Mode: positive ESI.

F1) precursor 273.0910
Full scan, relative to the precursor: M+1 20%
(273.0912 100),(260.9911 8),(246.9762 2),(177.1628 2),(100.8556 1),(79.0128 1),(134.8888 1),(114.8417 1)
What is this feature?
Ion formula probably C19H13O2+. This scan alone may not settle the call. Elutes at 2.4 min. Collision energy 23.

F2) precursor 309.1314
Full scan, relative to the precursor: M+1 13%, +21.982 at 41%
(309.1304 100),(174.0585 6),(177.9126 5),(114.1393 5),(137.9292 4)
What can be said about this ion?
Ion formula probably C14H22NaO6+. May be an in-source fragment. Elutes at 2.4 min. Collision energy 23.

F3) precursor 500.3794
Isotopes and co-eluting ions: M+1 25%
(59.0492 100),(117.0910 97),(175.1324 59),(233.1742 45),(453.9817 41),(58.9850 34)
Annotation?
[M+NH4]+ of C24H50O9; best candidate, uncertain: PPG (8), CC(O)COC(C)COC(C)COC(C)COC(C)COC(C)COC(C)COC(C)CO. Estimated probability 0.69. Elutes at 2.4 min. Collision energy 23.
Chance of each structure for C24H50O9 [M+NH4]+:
  PPG (8), CC(O)COC(C)COC(C)COC(C)COC(C)COC(C)COC(C)COC(C)CO: 69%
  CC(O)COC(C)COC(C)COC(C)COCC(C)OCC(C)OCC(C)OCC(C)O: 6%
  other: 25%

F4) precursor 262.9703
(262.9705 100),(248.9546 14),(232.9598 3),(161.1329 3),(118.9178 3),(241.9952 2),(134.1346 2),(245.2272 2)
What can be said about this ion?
Precursor loses CH2O to 232.9598. Candidate ion formulas, none certain: C12H8BrO2+ 0.53. If C12H8BrO2+: peaks explained: 248.9546 C11H6BrO2+, 232.9598 C11H6BrO+. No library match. Elutes at 2.3 min. Collision energy 23.

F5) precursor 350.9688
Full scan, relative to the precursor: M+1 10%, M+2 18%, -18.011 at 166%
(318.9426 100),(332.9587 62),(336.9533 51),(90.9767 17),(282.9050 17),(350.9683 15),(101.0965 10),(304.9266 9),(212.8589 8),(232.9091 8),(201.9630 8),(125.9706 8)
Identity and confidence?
Likely inorganic or metal-containing ion. Estimated probability 0.80. Elutes at 2.3 min. Collision energy 23.

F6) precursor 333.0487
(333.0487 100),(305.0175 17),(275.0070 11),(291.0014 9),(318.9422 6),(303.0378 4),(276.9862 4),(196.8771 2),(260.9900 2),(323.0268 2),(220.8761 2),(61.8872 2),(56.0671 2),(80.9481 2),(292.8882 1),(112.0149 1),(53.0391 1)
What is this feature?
Likely metal adduct ion. Estimated probability 0.61. Elutes at 2.3 min. Collision energy 23.

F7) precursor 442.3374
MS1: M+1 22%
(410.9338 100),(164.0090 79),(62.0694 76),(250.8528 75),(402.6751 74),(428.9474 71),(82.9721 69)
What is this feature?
Ion formula probably C21H48NO8+. This ion alone may not settle the call. Much of the strong signal is not assigned to this ion. Elutes at 2.4 min. Collision energy 23.

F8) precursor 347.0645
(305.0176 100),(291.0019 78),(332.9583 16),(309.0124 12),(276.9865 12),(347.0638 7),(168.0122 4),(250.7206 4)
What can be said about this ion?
Precursor loses C3H6 to 305.0176, C4H8 to 291.0019. No formula scored well. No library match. Elutes at 2.4 min. Collision energy 23.

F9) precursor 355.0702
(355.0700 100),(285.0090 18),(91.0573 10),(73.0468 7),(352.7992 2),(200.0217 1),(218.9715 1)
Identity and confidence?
Likely siloxane background ion. Estimated probability 0.95. Elutes at 2.4 min. Collision energy 23.

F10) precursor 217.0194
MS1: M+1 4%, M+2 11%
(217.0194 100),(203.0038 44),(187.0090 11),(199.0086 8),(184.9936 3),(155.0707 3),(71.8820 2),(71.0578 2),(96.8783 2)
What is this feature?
Precursor loses H2O to 199.0086, CH2O to 187.0090. Candidate ion formulas, none certain: C8H10ClN2OS+ 0.72. Top candidate: [M+H]+ of C8H9ClN2OS. If C8H10ClN2OS+: main product ions: 203.0038 C7H8ClN2OS+, 187.0090 C7H8ClN2S+. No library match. Elutes at 2.3 min. Collision energy 23.

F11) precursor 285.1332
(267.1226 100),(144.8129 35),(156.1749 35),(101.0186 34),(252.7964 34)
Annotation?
Precursor loses H2O to 267.1226. Ion formula probably C14H21O6+. The spectrum may be mixed. Elutes at 2.3 min. Collision energy 23.

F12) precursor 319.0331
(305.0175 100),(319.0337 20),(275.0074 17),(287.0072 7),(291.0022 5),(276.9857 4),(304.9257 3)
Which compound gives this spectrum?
Candidate ion formulas, none certain: C8H15O11S+ 0.84. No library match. Elutes at 2.3 min. Collision energy 23.

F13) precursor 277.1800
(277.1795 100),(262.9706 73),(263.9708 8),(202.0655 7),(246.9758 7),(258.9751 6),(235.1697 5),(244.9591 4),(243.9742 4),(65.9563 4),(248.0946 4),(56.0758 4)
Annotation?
Ion formula probably C17H25O3+. This scan alone may not settle the call. The spectrum may be mixed. Elutes at 2.4 min. Collision energy 23.

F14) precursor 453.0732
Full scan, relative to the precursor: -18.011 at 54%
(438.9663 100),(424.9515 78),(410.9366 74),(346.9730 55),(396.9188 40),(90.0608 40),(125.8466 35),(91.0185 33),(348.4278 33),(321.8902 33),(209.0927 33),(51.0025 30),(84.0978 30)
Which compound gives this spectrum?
Likely inorganic or metal-containing ion. Estimated probability 0.65. Elutes at 2.4 min. Collision energy 23.

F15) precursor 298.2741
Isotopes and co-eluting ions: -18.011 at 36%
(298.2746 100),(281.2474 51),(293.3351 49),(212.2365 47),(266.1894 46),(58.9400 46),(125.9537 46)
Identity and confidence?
Precursor loses NH3 to 281.2474. Assigned ions: 281.2474 C18H33O2+, 212.2365 C14H30N+. C18H36NO2+; most likely C18H35NO2 as [M+H]+. No structure assigned. Elutes at 2.4 min. Collision energy 23.

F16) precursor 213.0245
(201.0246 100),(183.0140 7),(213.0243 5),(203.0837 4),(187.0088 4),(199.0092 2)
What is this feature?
Candidate ion formulas, none certain: C9H10ClN2S+ 0.71; C6H13O4S2+ 0.26. Top candidate: [M+H]+ of C9H9ClN2S. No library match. Elutes at 2.3 min. Collision energy 23.

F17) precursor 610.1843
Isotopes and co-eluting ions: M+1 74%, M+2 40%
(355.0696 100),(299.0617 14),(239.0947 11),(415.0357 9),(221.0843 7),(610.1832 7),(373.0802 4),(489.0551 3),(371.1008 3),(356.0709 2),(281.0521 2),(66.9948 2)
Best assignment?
Likely siloxane background ion. Estimated probability 0.95. Elutes at 2.4 min. Collision energy 23.

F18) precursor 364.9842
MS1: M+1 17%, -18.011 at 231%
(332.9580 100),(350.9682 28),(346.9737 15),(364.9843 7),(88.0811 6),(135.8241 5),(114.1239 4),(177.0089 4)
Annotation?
Likely inorganic or metal-containing ion. Estimated probability 0.80. Elutes at 2.4 min. Collision energy 23.

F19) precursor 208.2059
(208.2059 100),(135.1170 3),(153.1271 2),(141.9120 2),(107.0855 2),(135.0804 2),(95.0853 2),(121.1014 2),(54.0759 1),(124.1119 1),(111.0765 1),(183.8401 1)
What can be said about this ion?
Main product ions: 135.1170 C10H15+, 107.0855 C8H11+, 95.0853 C7H11+. C14H26N+; most likely C14H25N as [M+H]+. No structure assigned. Elutes at 2.3 min. Collision energy 23.

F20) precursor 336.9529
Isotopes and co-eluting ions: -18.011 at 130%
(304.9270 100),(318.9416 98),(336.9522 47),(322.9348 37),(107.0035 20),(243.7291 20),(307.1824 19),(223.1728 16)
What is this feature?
Likely inorganic or metal-containing ion. Estimated probability 0.80. Elutes at 2.4 min. Collision energy 23.

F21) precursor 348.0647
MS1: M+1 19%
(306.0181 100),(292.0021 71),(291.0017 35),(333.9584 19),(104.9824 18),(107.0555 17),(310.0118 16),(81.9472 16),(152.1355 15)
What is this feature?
Precursor loses C3H6 to 306.0181, C4H8 to 292.0021. No formula scored well. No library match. Elutes at 2.3 min. Collision energy 23.

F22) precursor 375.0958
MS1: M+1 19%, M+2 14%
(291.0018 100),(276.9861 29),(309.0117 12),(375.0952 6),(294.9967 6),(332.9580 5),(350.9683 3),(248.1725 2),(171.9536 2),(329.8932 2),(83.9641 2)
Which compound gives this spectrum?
Candidate ion formulas, none certain: C20H24BrO2+ 0.13. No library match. Elutes at 2.4 min. Collision energy 23.

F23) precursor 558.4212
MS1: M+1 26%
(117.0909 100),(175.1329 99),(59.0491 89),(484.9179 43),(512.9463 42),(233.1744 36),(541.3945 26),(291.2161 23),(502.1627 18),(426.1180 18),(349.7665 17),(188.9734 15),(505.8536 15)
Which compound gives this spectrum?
Precursor loses NH3 to 541.3945. Assigned ions: 175.1329 C9H19O3+, 117.0909 C6H13O2+. Likely PPG (9), CC(O)COC(C)COC(C)COC(C)COC(C)COC(C)COC(C)COC(C)COC(C)CO (C27H56O10, [M+NH4]+). Estimated probability 0.83. Elutes at 2.4 min. Collision energy 23.
Chance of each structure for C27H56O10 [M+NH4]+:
  PPG (9), CC(O)COC(C)COC(C)COC(C)COC(C)COC(C)COC(C)COC(C)COC(C)CO: 83%
  other: 17%

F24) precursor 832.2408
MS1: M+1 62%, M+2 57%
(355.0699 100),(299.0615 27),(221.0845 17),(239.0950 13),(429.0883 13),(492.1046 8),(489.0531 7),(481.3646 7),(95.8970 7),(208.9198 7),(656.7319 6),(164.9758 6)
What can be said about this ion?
Likely siloxane background ion. Estimated probability 0.95. Elutes at 2.4 min. Collision energy 23.

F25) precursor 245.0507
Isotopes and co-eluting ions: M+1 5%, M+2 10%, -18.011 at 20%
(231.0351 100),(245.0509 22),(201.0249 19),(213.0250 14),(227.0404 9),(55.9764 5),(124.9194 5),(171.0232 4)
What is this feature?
Precursor loses CH4O to 213.0250. Candidate ion formulas, none certain: C9H14N2O2PS+ 0.12. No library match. Elutes at 2.3 min. Collision energy 23.

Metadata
Organism or sample type: Homo sapiens
MS platform: Thermo Orbitrap Exploris 240
Preparation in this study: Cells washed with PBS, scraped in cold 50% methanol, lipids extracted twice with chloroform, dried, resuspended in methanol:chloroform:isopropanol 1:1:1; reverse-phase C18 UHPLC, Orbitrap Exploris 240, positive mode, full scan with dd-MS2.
Run details: material: cultured fibroblast cells; time: 72 hours post infection; strain: HFF-hTERT fibroblasts; treatment: mock infection
Project: Measuring PC synthesis via Land Cycle in HCMV infected fibroblasts using labeled LPC(17:0).
